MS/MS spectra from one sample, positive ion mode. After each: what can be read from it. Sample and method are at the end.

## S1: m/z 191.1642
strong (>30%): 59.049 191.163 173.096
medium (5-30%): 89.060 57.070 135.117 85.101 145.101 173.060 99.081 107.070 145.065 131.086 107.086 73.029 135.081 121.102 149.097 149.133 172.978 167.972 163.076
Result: By mass alone: 107.070 C4H11O3+, 89.060 C4H9O2+, 85.101 C6H13+, 59.049 C3H7O+, 57.070 C4H9+. Formula: undetermined. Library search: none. tR 641 s.

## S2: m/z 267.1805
strong (>30%): 103.075 [C5H11O2+] 59.049 [C3H7O+]
medium (5-30%): 153.041 133.101 [C10H13+] 98.984 147.102 [C7H15O3+]
weak (<5%): 169.985 244.016 99.044 156.812 87.044
Result: [M+H]+ of C12H26O6; best candidate, uncertain: 2,5,8,11,14,17-Hexaoxaoctadecane, COCCOCCOCCOCCOCCOC. Likely class: Organooxygen compounds. tR 643 s.
Possible structures for C12H26O6 [M+H]+ (probability): 2,5,8,11,14,17-Hexaoxaoctadecane, COCCOCCOCCOCCOCCOC: 0.54; none of these: 0.46

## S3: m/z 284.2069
strong (>30%): 103.076 [C5H11O2+] 267.180 [C12H27O6+] 59.049 [C3H7O+]
medium (5-30%): 147.102 [C7H15O3+] 238.145 284.205 [C12H30NO6+ (precursor)] 125.096 [C8H13O+] 191.128 [C9H19O4+] 150.100 196.133 [C11H18NO2+] 248.246 89.060 [C4H9O2+] 109.055 251.228 75.967 207.872 246.077 66.006
weak (<5%): 67.030
Result: [M+NH4]+ of C12H26O6, probably 2,5,8,11,14,17-Hexaoxaoctadecane, COCCOCCOCCOCCOCCOC. Likely class: Organooxygen compounds. tR 645 s.
Possible structures for C12H26O6 [M+NH4]+ (probability): 2,5,8,11,14,17-Hexaoxaoctadecane, COCCOCCOCCOCCOCCOC: 0.81; none of these: 0.19

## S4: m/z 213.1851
strong (>30%): 69.070 [C5H9+] 83.086 [C6H11+] 97.101 [C7H13+] 195.138 107.086 [C8H11+] 121.101 139.076 177.091 149.096 195.102 57.070 [C4H9+] 177.164 [C13H21+] 213.185 [C13H25O2+ (precursor)] 153.091 111.080 [C7H11O+] 167.107 95.086 [C7H11+] 125.097 [C8H13O+] 109.102 [C8H13+] 135.117 [C10H15+]
medium (5-30%): 111.117 [C8H15+] 195.175 [C13H23O+]
Result: C13H25O2+; most likely C13H24O2 as [M+H]+. No structure assigned. tR 656 s.

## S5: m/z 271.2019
strong (>30%): 271.202 [C14H27N2O3+ (precursor)]
medium (5-30%): 229.217
weak (<5%): 225.197 [C13H25N2O+] 71.086 [C5H11+] 99.092 [C5H11N2+] 103.076 [C5H11O2+] 57.070 [C4H9+] 83.086 [C6H11+] 253.144 218.764 69.070 [C5H9+] 85.101 [C6H13+] 121.101 95.086 [C7H11+] 197.082 126.005 117.091 [C6H13O2+] 97.065 [C6H9O+] 139.112 [C9H15O+] 115.123 [C6H15N2+] 253.157 207.979
Result: Best ion formula, uncertain: C14H27N2O3+. The call may need more than this one scan. tR 659 s.
Possible structures for C14H26N2O3 [M+H]+ (probability): CC1(C)CC(N(C=O)CCCC(=O)O)CC(C)(C)N1 (in silico): 0.11; CC1(C)CC(NC(=O)CCCC(=O)O)CC(C)(C)N1: 0.04; none of these: 0.85

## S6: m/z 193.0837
strong (>30%): 193.084 [C9H14NaO3+ (precursor)] 59.049 [C3H7O+]
medium (5-30%): 147.057 175.148 105.070 [C8H9+] 95.086 [C7H11+] 175.075 137.060 [C8H9O2+] 119.086 [C9H11+] 133.102 109.101 [C8H13+] 57.070 [C4H9+] 135.117 117.091 [C6H13O2+] 137.096 147.081 175.112 175.039 123.117 87.044 [C4H7O2+] 151.112 105.034 [C7H5O+]
Result: C9H14NaO3+; most likely C9H14O3 as [M+Na]+. No structure assigned. This ion alone may not settle the call. tR 665 s.

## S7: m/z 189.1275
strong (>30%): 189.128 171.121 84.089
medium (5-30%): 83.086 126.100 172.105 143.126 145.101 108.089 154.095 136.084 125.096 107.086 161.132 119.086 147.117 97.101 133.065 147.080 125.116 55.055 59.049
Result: Best ion formula, uncertain: C13H17O+. Some main peaks are unassigned, so the spectrum may be mixed. tR 669 s.

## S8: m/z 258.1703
strong (>30%): 184.134 [C10H18NO2+]
medium (5-30%): 198.148 [C11H20NO2+] 116.107 [C6H14NO+] 240.160 [C13H22NO3+] 258.170 [C13H24NO4+ (precursor)] 212.107 230.082 226.071 198.113 [C10H16NO3+] 223.133 [C13H19O3+] 212.129 [C11H18NO3+] 208.133 [C12H18NO2+] 226.107 247.884 126.114 223.096 182.155 [C11H20NO+] 142.086 [C7H12NO2+] 213.243 167.070 78.960 71.913
Result: C13H24NO4+; most likely C13H23NO4 as [M+H]+. No structure assigned. tR 674 s.

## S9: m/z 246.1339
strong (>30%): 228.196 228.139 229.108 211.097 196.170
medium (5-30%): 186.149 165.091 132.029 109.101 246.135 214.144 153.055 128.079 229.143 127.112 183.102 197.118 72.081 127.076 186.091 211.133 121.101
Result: Best ion formula, uncertain: C11H20NO5+. tR 676 s.

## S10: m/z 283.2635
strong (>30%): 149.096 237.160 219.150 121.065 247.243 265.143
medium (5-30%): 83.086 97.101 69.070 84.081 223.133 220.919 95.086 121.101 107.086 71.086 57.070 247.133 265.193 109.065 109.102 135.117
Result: Losses from the precursor: 2 H2O to 247.243. By mass alone: 109.102 C8H13+, 97.101 C7H13+, 95.086 C7H11+, 83.086 C6H11+, 71.086 C5H11+, 69.070 C5H9+, 57.070 C4H9+. Formula: undetermined. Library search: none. tR 678 s.

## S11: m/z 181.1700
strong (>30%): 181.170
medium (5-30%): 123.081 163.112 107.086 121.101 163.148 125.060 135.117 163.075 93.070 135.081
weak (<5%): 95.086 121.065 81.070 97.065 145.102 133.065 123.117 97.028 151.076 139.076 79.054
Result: By mass alone: 135.117 C10H15+, 123.117 C9H15+, 107.086 C8H11+, 95.086 C7H11+, 93.070 C7H9+, 81.070 C6H9+, 79.054 C6H7+. Formula: undetermined. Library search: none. tR 681 s.

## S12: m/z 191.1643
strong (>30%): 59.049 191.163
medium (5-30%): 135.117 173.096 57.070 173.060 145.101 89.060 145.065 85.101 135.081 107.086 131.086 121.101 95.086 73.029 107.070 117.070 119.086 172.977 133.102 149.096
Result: By mass alone: 107.070 C4H11O3+, 89.060 C4H9O2+, 85.101 C6H13+, 59.049 C3H7O+, 57.070 C4H9+. Ranked ion formulas (unconfirmed): C10H23O3+ (score 0.40, explains 56%). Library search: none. tR 683 s.

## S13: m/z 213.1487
strong (>30%): 195.102 195.138 [C12H19O2+] 135.117 [C10H15+] 177.091 177.128 [C12H17O+] 83.086 [C6H11+] 69.070 [C5H9+] 149.096 [C10H13O+] 111.081 [C7H11O+] 107.086 [C8H11+] 181.086 135.081 [C9H11O+]
medium (5-30%): 121.101 153.091 [C9H13O2+] 139.076 [C8H11O2+] 133.101 [C10H13+] 213.148 [C12H21O3+ (precursor)] 167.107 [C10H15O2+] 81.070 [C6H9+] 97.101 [C7H13+] 99.044 [C5H7O2+] 93.070 [C7H9+]
Result: C12H21O3+; most likely C12H20O3 as [M+H]+. No structure assigned. tR 685 s.

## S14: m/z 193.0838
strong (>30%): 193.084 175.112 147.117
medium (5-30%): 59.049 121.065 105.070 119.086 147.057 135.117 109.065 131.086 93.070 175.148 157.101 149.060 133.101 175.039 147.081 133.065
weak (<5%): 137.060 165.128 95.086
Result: Best ion formula, uncertain: C9H14NaO3+. tR 687 s.

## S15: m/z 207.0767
strong (>30%): 207.077 [C10H11N2O3+ (precursor)] 164.071 [C9H10NO2+]
medium (5-30%): 189.164 189.127 123.081 [C8H11O+]
weak (<5%): 149.096 133.101 95.086 147.117 189.091 136.076 161.133 109.101 93.070 119.086 87.044 151.076 108.081 123.117 137.096 161.096 73.065
Result: Best ion formula, uncertain: C10H11N2O3+. May be an in-source fragment. tR 691 s.

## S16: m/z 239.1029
strong (>30%): 207.077 [C10H11N2O3+] 221.202 208.061 [C10H10NO4+] 165.139 222.076 [C11H12NO4+]
medium (5-30%): 162.055 [C9H8NO2+] 190.050 [C10H8NO3+] 178.087 [C10H12NO2+] 119.086 [C9H11+] 194.081 [C10H12NO3+] 239.104 [C11H15N2O4+ (precursor)]
weak (<5%): 180.066 [C9H10NO3+] 179.082 [C9H11N2O2+] 105.070 221.129 221.117 134.060 221.082 123.080
Result: Best ion formula, uncertain: C11H15N2O4+. tR 693 s.

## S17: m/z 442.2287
strong (>30%): 245.139 [C12H21O5+] 227.128 [C12H19O4+] 189.112 [C9H17O4+]
medium (5-30%): 125.096 [C8H13O+] 97.101 [C7H13+]
weak (<5%): 171.102 407.191 263.150 107.086 198.113 135.081
Result: A weak lead: MGMG 9:1;O2, C18H32O11, [M+NH4]+. tR 694 s.

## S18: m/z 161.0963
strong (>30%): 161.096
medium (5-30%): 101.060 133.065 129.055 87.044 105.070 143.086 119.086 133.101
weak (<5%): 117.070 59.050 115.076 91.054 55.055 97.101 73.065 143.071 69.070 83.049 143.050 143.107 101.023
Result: Composition C11H13O+; not identified further. tR 694 s.

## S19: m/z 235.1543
strong (>30%): 125.096 [C8H13O+] 179.107 217.144 [C11H21O4+] 97.101 [C7H13+] 143.107 [C8H15O2+] 217.195 101.060 [C5H9O2+]
medium (5-30%): 57.070 [C4H9+] 83.086 [C6H11+] 107.086 [C8H11+] 123.044 [C7H7O2+] 55.055 [C4H7+] 79.054 [C6H7+] 109.101 [C8H13+] 177.164 95.086 [C7H11+] 175.148 191.180 121.101 81.070 [C6H9+] 133.101 [C10H13+] 175.112
Result: A weak lead: MG 8:0;O, C11H22O5, [M+H]+. tR 695 s.

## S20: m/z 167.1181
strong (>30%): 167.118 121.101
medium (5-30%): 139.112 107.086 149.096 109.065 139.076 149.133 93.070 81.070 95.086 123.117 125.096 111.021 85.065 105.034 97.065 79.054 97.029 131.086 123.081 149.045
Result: Best ion formula, uncertain: C9H15N2O+. tR 695 s.

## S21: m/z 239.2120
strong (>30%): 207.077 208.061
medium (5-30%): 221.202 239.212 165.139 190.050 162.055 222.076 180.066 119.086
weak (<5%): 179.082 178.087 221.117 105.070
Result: Best ion formula, uncertain: C14H27N2O+. Some main peaks are unassigned, so the spectrum may be mixed. tR 696 s.

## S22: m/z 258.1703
strong (>30%): 184.134 [C10H18NO2+]
medium (5-30%): 244.155 [C12H22NO4+] 166.123 [C10H16NO+] 208.133 [C12H18NO2+] 258.171 [C13H24NO4+ (precursor)] 198.149 [C11H20NO2+]
weak (<5%): 191.107 [C12H15O2+] 187.153 173.096 88.040 226.144 163.112 121.101 223.134 223.096 186.149 181.122 240.020
Result: C13H24NO4+; most likely C13H23NO4 as [M+H]+. No structure assigned. tR 696 s.

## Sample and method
Source given for the study: environmental samples
Material: algae extract
Method: laboratory 24
Extract: PPL solid-phase extraction
Project: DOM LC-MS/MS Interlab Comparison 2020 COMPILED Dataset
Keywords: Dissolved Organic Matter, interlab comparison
